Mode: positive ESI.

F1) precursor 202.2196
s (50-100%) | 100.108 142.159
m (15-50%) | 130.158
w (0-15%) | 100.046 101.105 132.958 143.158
No confident formula. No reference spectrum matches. It comes off at 556 s.

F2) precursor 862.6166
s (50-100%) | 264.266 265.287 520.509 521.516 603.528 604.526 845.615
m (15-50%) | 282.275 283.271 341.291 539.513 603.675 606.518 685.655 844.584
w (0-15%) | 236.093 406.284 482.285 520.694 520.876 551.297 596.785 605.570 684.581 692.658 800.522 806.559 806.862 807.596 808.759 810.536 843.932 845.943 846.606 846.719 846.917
Losses from the precursor: C4H8 to 806.559. Likely the lipid Hex2Cer 34:1;O2 (C46H87NO13, [M+H]+). It comes off at 558 s.

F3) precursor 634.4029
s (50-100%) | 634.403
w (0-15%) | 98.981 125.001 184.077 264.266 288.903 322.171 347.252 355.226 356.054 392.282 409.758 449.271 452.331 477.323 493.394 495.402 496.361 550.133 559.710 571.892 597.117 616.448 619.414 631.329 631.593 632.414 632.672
Assigned ions: 496.361 C28H50NO6+, 495.402 C30H55O5+, 264.266 C18H34N+. Tentative composition C32H61NO9P+. It comes off at 582 s.

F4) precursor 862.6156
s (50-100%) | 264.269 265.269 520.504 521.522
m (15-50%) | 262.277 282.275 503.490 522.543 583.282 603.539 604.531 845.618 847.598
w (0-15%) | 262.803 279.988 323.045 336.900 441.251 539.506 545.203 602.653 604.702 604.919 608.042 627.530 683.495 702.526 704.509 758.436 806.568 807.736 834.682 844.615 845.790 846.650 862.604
Tentative composition C46H88NO13+. A better scan would help confirm this. It comes off at 579 s.

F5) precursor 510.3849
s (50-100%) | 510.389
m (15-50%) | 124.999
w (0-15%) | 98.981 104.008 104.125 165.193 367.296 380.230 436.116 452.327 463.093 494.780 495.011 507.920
Tentative composition C26H57NO6P+. A better scan would help confirm this. It comes off at 548 s.

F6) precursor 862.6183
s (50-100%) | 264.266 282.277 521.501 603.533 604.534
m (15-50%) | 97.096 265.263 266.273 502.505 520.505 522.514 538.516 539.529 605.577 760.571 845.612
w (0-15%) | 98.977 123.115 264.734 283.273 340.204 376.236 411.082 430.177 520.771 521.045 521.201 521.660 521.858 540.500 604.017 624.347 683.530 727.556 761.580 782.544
Losses from the precursor: C12H20O10 to 538.516. Assigned ions: 603.533 C39H71O4+, 282.277 C18H36NO+, 264.266 C18H34N+. Likely the lipid Hex2Cer 34:1;O2 (C46H87NO13, [M+H]+). It comes off at 567 s.

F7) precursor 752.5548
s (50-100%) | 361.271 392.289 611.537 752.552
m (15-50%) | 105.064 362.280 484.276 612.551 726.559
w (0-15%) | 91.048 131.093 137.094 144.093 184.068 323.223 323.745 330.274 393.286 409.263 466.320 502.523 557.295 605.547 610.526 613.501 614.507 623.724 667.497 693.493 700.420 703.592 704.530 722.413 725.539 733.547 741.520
Losses from the precursor: C2H8NO4P to 611.537. Tentative composition C43H79NO7P+. Class: Glycerophospholipids. It comes off at 540 s.

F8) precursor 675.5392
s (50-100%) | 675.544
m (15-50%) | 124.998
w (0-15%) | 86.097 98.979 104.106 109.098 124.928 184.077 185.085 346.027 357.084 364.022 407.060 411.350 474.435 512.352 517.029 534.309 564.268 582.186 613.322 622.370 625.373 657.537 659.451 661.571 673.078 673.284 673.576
Fragment formulas: 104.106 C5H14NO+, 86.097 C5H12N+. Likely the lipid SM 32:1;O2 (C37H75N2O6P, [M+H]+). It comes off at 544 s.

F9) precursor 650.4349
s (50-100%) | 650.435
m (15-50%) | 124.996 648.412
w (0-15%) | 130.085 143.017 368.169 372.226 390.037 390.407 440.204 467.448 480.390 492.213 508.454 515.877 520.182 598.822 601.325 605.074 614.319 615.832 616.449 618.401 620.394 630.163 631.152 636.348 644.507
Tentative composition C33H65NO9P+. It comes off at 547 s.

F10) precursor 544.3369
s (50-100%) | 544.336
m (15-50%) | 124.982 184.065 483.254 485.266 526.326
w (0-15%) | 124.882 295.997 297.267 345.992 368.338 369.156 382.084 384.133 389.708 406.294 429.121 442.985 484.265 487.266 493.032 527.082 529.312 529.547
Losses from the precursor: H2O to 526.326, C3H9N to 485.266. Tentative composition C28H51NO7P+. A better scan would help confirm this. It comes off at 555 s.

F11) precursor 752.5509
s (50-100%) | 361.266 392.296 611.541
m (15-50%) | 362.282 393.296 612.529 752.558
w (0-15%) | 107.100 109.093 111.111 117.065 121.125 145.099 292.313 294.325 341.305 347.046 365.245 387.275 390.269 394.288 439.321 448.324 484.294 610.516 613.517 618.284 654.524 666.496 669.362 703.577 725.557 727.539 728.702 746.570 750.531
The ion is C43H79NO7P+. It comes off at 534 s.

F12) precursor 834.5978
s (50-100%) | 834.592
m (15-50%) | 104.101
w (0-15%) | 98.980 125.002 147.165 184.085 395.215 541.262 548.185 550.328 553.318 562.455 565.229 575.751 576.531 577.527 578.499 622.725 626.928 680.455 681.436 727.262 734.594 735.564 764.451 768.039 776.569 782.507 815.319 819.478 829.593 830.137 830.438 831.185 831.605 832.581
Tentative composition C48H85NO8P+. A better scan would help confirm this. It comes off at 569 s.

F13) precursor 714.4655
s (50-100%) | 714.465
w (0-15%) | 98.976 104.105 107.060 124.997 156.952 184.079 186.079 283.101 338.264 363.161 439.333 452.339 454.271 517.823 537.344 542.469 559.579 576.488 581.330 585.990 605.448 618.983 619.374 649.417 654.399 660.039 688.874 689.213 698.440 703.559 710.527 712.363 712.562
Small ions: 107.060 C6H7N2+, 104.105 C5H14NO+. Commonly read as 104.105 (choline), though other structures fit. No confident formula. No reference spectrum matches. It comes off at 579 s.

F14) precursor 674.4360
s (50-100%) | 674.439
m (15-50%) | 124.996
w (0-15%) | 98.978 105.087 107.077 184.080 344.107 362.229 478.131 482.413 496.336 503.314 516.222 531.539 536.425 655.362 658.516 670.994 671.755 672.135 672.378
Tentative composition C35H65NO9P+. A better scan would help confirm this. It comes off at 587 s.

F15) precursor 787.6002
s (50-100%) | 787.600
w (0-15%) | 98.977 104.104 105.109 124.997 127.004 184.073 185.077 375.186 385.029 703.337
Tentative composition C44H85NO8P+. What was isolated is the M+1 isotope of that ion. It comes off at 598 s.

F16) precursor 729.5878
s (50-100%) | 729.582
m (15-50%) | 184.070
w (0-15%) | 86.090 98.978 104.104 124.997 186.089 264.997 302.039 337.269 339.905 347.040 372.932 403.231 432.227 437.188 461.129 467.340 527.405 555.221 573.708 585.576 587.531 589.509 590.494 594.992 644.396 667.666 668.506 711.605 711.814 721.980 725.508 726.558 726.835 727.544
Tentative composition C41H82N2O6P+. A better scan would help confirm this. It comes off at 530 s.

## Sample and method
MS platform: micrOTOF-Q II
Sample metadata: run type: blank
Study: Study on the metabolomics and lipidomics approach of cells infected by SARS-CoV-2 virus
